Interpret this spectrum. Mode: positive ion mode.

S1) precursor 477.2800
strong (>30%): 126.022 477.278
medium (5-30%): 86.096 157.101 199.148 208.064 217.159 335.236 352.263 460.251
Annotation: Neutral losses: NH3 to 460.251. Low-mass fragments fit 157.101 C12H13+, 86.096 C5H12N+. Commonly read as 86.096 (leucine or isoleucine immonium), though other structures fit. Ranked ion formulas (unconfirmed): C23H45N2O4S2+ 0.16; C26H41N2O4S+ 0.12. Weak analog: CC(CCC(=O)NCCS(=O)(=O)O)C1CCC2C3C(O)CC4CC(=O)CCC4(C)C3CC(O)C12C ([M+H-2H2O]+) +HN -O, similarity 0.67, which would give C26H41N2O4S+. tR 192 s.

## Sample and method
Species: Mus musculus
Instrument: Q Exactive
Preparation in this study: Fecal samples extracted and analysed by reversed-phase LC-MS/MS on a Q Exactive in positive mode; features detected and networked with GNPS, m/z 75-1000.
Material: feces
Method: RPLC positive mode Q Exactive
Health: healthy
Time: age 12 weeks
Medium: high-fat diet
Treatment: air (control)
Genotype: Ldlr knockout
Project: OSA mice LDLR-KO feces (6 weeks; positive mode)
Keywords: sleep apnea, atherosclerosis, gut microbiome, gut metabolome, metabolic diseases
